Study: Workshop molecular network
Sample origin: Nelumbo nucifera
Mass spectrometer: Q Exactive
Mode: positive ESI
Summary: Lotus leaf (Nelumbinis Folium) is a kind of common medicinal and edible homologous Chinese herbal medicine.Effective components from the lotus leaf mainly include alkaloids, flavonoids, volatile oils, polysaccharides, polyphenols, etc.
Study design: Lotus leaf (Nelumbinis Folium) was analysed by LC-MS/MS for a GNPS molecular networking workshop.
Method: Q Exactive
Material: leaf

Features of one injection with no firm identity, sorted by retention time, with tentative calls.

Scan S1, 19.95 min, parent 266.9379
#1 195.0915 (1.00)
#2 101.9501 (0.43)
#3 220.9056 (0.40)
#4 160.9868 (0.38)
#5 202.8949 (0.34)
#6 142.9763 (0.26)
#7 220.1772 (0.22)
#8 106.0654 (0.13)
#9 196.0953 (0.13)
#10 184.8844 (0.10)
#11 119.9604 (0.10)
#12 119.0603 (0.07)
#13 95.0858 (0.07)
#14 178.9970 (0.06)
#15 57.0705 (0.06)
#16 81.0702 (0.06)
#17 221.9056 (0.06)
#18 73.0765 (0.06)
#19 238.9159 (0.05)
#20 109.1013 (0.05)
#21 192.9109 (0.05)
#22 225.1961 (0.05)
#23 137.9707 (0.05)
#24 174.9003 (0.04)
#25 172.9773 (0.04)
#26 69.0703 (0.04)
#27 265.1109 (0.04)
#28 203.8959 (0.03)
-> Not annotated.

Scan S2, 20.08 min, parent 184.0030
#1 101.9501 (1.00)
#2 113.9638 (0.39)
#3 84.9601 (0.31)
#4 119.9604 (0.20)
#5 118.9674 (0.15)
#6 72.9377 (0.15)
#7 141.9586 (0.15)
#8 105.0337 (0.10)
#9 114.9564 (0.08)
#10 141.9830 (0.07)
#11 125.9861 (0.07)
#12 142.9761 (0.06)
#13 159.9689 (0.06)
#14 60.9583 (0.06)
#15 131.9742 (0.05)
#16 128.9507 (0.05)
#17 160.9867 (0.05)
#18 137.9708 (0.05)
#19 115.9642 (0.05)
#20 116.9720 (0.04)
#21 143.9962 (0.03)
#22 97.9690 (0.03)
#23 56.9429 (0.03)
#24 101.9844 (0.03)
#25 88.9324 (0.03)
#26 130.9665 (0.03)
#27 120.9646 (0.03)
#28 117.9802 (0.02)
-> Likely inorganic or metal-containing ion. Estimated probability 0.80.

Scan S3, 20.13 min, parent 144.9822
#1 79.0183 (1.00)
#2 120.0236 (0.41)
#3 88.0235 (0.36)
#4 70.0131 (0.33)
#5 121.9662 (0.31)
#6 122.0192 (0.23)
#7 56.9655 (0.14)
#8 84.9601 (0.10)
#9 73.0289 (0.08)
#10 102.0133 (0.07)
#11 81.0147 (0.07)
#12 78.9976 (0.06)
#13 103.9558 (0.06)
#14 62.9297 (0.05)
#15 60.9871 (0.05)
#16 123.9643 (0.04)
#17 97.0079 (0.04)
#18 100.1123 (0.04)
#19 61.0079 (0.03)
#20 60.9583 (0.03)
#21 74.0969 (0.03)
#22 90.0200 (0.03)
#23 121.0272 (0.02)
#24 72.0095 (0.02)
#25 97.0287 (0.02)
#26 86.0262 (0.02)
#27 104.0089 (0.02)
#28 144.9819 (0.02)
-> No confident match or formula.

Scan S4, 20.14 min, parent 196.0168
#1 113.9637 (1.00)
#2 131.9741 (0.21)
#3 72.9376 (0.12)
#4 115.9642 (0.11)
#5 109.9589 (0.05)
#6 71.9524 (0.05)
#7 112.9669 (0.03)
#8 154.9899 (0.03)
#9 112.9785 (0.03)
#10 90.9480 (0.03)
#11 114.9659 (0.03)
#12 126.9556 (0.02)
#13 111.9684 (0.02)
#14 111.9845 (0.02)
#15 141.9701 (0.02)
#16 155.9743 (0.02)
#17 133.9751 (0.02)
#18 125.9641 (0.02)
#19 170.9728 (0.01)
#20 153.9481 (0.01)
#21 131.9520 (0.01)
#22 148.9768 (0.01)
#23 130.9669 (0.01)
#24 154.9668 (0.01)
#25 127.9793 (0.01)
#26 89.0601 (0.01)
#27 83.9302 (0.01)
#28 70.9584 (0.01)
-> Likely inorganic or metal-containing ion. Estimated probability 0.80.

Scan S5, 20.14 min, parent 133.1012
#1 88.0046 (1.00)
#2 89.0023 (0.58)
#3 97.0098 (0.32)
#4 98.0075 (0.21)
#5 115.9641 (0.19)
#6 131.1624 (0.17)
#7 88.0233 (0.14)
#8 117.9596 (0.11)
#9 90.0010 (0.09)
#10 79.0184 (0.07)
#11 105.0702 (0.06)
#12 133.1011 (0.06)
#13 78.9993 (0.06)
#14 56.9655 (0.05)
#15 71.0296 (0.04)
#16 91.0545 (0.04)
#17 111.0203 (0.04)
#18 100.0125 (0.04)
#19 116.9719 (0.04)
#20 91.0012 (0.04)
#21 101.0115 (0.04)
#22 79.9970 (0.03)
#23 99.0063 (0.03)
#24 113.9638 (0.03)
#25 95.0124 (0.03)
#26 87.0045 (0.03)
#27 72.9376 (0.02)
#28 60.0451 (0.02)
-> Ion formula probably C10H13+. The call may need more than this one scan. Some main peaks are unassigned, so the spectrum may be mixed.

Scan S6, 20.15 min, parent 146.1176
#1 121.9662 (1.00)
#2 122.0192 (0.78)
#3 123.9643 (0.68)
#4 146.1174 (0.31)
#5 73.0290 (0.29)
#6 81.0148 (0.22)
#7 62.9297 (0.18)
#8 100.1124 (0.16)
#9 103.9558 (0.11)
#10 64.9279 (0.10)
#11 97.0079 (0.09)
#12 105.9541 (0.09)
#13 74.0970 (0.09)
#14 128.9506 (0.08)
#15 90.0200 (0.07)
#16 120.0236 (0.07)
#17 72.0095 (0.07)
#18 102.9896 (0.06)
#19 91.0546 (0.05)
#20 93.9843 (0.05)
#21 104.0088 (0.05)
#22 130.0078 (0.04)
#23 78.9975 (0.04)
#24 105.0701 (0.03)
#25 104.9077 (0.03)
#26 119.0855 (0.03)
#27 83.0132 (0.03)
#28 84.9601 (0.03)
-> Ion formula probably C7H16NO2+. Some main peaks are unassigned, so the spectrum may be mixed.

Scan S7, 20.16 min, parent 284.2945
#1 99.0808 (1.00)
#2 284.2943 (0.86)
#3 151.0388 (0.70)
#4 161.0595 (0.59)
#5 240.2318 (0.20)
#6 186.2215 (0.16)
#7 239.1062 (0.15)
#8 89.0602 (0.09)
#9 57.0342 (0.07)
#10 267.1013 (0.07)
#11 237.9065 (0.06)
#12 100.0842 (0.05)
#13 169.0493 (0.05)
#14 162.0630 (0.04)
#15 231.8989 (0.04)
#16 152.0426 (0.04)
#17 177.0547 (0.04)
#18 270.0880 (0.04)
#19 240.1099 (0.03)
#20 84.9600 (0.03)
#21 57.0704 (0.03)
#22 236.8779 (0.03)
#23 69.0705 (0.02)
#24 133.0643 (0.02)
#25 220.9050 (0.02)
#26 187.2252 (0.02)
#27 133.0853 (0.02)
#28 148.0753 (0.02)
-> Likely formula C18H37NO ([M+H]+, ion C18H38NO+).

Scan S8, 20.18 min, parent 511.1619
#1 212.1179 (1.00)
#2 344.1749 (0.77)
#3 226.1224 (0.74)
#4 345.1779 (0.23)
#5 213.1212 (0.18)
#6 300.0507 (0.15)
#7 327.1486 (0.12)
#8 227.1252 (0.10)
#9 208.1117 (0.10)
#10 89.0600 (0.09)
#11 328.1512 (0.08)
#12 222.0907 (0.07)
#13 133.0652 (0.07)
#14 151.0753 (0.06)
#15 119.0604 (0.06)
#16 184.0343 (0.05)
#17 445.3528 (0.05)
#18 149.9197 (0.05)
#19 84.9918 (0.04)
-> Low-mass fragments fit 119.0604 C7H7N2+, 89.0600 C4H9O2+. Formula candidates: C23H28N4NaO6S+ (score 0.08, explains 94%).
